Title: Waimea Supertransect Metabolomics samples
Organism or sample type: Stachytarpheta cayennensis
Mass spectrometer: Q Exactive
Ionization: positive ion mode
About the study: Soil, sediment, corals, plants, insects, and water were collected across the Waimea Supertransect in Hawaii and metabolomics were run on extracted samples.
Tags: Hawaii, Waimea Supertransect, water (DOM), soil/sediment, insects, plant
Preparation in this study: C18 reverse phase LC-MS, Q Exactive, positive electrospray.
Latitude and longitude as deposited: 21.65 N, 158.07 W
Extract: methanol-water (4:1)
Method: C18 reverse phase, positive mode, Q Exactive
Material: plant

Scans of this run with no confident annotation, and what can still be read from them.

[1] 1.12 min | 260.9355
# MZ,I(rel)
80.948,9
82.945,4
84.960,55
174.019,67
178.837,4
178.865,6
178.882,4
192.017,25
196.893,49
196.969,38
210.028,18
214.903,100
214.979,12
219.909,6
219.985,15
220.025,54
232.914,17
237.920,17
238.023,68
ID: Likely inorganic or metal-containing ion.

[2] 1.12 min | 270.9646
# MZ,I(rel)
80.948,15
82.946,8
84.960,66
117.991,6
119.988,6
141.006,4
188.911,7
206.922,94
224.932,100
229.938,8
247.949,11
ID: Likely inorganic or metal-containing ion.

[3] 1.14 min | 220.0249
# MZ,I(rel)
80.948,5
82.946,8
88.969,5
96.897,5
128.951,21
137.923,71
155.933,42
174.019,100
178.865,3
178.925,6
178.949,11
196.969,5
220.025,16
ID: The ion is C5H11NNaO5S+. Another ion of the same compound would help confirm this. Much of the strong signal is not assigned to this ion.

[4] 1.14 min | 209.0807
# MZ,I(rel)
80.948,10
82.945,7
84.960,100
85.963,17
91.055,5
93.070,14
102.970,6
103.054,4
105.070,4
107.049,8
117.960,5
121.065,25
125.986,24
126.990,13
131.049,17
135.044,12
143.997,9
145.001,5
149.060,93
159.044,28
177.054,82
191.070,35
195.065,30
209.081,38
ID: The ion is C11H13O4+.

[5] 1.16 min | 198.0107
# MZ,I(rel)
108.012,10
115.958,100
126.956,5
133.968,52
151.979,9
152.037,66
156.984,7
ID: Likely inorganic or metal-containing ion.

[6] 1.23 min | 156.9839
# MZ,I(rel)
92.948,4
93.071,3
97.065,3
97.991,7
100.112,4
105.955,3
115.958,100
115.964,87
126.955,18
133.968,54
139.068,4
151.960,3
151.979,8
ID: Likely inorganic or metal-containing ion.

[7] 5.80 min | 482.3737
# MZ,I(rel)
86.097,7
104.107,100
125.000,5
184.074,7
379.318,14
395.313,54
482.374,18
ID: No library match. No formula scored well.

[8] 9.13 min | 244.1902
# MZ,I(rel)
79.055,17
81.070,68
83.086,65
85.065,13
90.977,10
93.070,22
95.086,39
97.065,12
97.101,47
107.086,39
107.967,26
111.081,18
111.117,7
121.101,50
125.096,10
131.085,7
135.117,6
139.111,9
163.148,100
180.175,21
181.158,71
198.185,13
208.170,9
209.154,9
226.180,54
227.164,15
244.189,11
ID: Fragment formulas: 181.158 C12H21O+, 163.148 C12H19+. C13H26NO3+; most likely C13H25NO3 as [M+H]+. No structure assigned.
Chance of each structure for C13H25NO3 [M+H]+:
- 13-amino-13-oxotridecanoic acid, NC(=O)CCCCCCCCCCCC(=O)O (in silico) (0.14)
- none of these (0.86)

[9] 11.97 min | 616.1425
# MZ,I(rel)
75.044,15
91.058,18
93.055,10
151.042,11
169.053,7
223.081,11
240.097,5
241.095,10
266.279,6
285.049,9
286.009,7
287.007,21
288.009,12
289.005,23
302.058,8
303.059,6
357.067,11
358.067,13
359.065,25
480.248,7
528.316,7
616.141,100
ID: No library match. No formula scored well.

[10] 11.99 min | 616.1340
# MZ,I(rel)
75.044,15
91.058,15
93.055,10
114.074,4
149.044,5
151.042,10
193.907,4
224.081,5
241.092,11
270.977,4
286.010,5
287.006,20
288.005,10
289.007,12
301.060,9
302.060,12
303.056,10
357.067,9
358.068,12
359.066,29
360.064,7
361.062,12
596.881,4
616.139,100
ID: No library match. No formula scored well.

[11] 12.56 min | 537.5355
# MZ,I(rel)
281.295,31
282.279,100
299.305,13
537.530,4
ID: The ion is C34H69N2O2+.

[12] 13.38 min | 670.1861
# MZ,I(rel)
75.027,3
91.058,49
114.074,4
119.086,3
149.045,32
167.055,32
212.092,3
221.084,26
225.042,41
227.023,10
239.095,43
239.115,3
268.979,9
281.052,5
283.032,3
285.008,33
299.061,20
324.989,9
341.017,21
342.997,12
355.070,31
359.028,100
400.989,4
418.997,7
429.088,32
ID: Likely siloxane background ion.

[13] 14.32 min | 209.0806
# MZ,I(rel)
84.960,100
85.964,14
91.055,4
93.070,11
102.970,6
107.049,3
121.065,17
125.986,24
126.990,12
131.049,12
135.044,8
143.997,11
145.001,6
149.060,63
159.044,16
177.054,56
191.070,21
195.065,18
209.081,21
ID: Assigned ions: 195.065 C10H11O4+, 191.070 C11H11O3+, 177.054 C10H9O3+, 149.060 C9H9O2+. The ion is C11H13O4+.
